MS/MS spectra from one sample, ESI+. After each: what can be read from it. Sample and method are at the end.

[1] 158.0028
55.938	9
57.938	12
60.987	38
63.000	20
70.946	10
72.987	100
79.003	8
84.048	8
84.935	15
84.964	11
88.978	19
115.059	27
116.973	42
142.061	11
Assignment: Likely inorganic or metal-containing ion. Elutes at 2422 s.

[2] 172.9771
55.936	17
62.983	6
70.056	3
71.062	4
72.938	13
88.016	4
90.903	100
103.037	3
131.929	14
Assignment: Likely inorganic or metal-containing ion. Elutes at 2424 s.

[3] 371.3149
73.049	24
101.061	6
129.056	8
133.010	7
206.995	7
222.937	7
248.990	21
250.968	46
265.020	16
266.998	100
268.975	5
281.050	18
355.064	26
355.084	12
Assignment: Likely siloxane background ion. Elutes at 2425 s.

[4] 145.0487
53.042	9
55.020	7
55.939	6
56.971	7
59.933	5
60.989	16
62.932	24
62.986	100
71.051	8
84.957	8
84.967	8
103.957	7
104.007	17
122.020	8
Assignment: Ion formula C6H9O4+; adduct and structure open. Much of the strong signal is not assigned to this ion. Elutes at 2425 s.

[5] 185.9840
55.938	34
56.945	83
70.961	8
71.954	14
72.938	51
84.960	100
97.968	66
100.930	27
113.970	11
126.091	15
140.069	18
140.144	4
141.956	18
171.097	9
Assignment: Likely inorganic or metal-containing ion. Elutes at 2425 s.

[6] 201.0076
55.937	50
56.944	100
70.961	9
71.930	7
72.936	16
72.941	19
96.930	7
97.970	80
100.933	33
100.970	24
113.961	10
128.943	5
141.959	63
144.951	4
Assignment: Likely inorganic or metal-containing ion. Elutes at 2426 s.

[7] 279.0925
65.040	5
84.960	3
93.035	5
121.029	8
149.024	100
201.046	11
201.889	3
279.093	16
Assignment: Ion formula C18H16OP+; adduct and structure open. Much of the strong signal is not assigned to this ion. Elutes at 2426 s.

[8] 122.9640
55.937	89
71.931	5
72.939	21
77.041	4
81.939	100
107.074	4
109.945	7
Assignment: Likely inorganic or metal-containing ion. Elutes at 2426 s.

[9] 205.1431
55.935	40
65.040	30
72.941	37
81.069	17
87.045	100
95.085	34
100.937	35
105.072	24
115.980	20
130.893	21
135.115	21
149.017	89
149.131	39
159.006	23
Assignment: Ion C10H21O4+, likely [M+H]+ of C10H20O4; structure open. Much of the strong signal is not assigned to this ion. Elutes at 2427 s.

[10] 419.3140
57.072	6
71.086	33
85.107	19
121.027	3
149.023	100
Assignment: Ion C26H43O4+, likely [M+H]+ of C26H42O4; structure open. Likely class: Benzene and substituted derivatives. Elutes at 2427 s.
Peaks: m/z 71.086 C5H11+; m/z 149.023 C8H5O3+
Ranked candidates for C26H42O4 [M+H]+: Diisononyl phthalate, CC(C)CCCCCCOC(=O)c1ccccc1C(=O)OCCCCCCC(C)C: 0.26; Octyl decyl phthalate, CCCCCCCCCCOC(=O)c1ccccc1C(=O)OCCCCCCCC: 0.05; Dinonyl phthalate, CCCCCCCCCOC(=O)c1ccccc1C(=O)OCCCCCCCCC: 0.04; not listed: 0.65

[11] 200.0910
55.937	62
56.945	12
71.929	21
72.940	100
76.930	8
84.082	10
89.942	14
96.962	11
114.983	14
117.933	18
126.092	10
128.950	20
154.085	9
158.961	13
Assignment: Best ion formula, uncertain: C9H14NO4+. This spectrum alone may not be enough to confirm it. Much of the strong signal is not assigned to this ion. Elutes at 2428 s.

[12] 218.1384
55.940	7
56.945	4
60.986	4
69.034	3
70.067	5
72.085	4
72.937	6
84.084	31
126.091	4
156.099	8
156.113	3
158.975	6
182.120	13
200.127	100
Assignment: Ion formula C10H20NO4+; adduct and structure open. This scan alone may not settle the call. Elutes at 2428 s.

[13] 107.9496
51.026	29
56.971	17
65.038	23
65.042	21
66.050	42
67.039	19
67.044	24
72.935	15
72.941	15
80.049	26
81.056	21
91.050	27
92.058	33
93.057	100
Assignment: Not annotated. Elutes at 2431 s.

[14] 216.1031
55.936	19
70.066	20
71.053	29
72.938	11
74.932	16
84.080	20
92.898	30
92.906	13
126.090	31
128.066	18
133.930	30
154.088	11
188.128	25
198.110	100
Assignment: Fragments with one fitting formula: 84.080 C5H10N+, 70.066 C4H8N+. Commonly read as 84.080 (lysine or pipecolate immonium), 70.066 (proline immonium), though other structures fit. Elutes at 2434 s.

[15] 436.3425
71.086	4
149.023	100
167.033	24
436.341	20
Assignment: Ion C26H46NO4+, likely [M+NH4]+ of C26H42O4; structure open. Likely class: Benzene and substituted derivatives. Elutes at 2442 s.
Peaks: m/z 149.023 C8H5O3+; m/z 167.033 C8H7O4+; m/z 436.341 precursor
Ranked candidates for C26H42O4 [M+NH4]+: Dinonyl phthalate, CCCCCCCCCOC(=O)c1ccccc1C(=O)OCCCCCCCCC: 0.11; Octyl decyl phthalate, CCCCCCCCCCOC(=O)c1ccccc1C(=O)OCCCCCCCC: 0.05; 1-O-heptyl 2-O-undecyl benzene-1,2-dicarboxylate, CCCCCCCCCCCOC(=O)c1ccccc1C(=O)OCCCCCCC: 0.04; bis(2-ethylheptyl) benzene-1,2-dicarboxylate, CCCCCC(CC)COC(=O)c1ccccc1C(=O)OCC(CC)CCCCC: 0.03; not listed: 0.77

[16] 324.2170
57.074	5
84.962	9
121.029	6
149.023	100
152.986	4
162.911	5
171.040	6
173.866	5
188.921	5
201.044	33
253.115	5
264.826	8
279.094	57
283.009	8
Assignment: Ion C18H30NO4+, likely [M+NH4]+ of C18H26O4; structure open. Likely class: Benzene and substituted derivatives. Elutes at 2444 s.
Peaks: m/z 121.029 C7H5O2+; m/z 149.023 C8H5O3+ loss of C10H25NO
Ranked candidates for C18H26O4 [M+NH4]+: Dipentyl phthalate, CCCCCOC(=O)c1ccccc1C(=O)OCCCCC: 0.30; Diisopentyl phthalate, CC(C)CCOC(=O)c1ccccc1C(=O)OCCC(C)C: 0.05; Monoisodecyl phthalate, CC(C)CCCCCCCOC(=O)c1ccccc1C(=O)O: 0.05; CCC(C)COC(=O)c1ccccc1C(=O)OCC(C)CC: 0.04; not listed: 0.56

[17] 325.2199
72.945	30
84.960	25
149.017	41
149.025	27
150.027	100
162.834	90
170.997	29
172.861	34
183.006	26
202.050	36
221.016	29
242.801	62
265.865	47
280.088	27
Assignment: Best ion formula, uncertain: C18H30NO4+. What was isolated is the M+1 isotope of that ion. Elutes at 2446 s.

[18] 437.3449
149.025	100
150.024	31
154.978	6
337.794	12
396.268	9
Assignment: Best ion formula, uncertain: C26H46NO4+. What was isolated is the M+1 isotope of that ion. Elutes at 2451 s.

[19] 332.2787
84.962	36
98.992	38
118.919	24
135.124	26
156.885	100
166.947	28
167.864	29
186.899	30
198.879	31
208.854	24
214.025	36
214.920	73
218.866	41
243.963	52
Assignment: Best ion formula, uncertain: C18H38NO4+. Much of the strong signal is not assigned to this ion. Elutes at 2469 s.

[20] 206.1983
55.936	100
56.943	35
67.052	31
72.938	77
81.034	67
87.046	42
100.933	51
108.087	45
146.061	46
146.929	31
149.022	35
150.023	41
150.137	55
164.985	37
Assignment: Losses from the precursor: C4H8 to 150.137. Elutes at 2482 s.

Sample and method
Source given for the study: vinegar
Acquired on: Agilent 5977B,  TripleTOF5600
Material: commercial vinegar
Project: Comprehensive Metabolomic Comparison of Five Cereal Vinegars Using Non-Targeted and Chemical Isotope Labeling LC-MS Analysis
Keywords: GC-MS, LC-MS
